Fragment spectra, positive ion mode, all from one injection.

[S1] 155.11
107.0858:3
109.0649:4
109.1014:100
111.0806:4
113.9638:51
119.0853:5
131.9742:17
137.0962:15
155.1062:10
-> Not annotated. Retention 3.6 min.

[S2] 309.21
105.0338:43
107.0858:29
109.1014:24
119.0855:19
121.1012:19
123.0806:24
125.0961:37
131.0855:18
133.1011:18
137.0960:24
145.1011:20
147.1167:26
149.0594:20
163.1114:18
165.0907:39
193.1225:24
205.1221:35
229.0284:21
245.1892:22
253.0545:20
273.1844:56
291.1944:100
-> Small ions: 147.1167 C11H15+, 145.1011 C11H13+, 133.1011 C10H13+, 131.0855 C10H11+, 119.0855 C9H11+, 109.1014 C8H13+, 107.0858 C8H11+. Retention 3.6 min.

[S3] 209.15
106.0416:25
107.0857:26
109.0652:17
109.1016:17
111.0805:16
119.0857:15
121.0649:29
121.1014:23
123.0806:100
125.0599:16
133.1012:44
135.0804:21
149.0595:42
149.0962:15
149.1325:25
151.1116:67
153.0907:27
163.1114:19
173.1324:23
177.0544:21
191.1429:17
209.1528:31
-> Small ions: 163.1114 C11H15O+. Retention 3.6 min.

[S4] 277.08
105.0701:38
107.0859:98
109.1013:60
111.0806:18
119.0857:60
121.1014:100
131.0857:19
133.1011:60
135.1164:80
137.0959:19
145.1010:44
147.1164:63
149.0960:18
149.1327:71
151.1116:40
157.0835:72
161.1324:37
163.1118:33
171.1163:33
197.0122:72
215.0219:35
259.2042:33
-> Small ions: 111.0806 C7H11O+. Retention 3.6 min.

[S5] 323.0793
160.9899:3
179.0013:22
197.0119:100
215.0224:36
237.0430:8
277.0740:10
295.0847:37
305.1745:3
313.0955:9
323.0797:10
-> Likely metal adduct ion. Estimated probability 0.71. Retention 3.6 min.

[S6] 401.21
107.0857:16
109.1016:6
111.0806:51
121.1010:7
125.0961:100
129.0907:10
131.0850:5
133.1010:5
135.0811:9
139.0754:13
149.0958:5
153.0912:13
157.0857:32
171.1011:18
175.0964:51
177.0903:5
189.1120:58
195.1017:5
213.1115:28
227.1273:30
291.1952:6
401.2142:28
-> Small ions: 157.0857 C8H13O3+, 153.0912 C9H13O2+, 129.0907 C7H13O2+, 125.0961 C8H13O+, 111.0806 C7H11O+, 109.1016 C8H13+, 107.0857 C8H11+. Retention 3.7 min.

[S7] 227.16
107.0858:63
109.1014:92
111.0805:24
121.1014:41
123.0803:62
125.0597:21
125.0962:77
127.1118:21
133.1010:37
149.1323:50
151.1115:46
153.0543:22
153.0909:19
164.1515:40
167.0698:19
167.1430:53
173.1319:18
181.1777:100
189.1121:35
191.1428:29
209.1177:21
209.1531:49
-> No confident match or formula. Retention 3.7 min.

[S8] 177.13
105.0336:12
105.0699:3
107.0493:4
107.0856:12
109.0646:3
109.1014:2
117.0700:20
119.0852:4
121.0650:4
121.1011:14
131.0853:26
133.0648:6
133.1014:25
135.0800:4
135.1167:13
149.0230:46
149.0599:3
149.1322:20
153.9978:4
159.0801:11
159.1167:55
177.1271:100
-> No annotation. Retention 3.7 min.

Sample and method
Listed for the study as a whole: Homo sapiens, Felis catus
Instrument: qExactive
Study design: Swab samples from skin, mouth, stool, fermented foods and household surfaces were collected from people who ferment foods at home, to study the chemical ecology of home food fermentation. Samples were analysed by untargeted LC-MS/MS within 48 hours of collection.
Extract: 70% methanol swab extract
Method: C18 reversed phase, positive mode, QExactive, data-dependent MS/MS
Dataset: Fermentation Festival Samples GNPS
Accession: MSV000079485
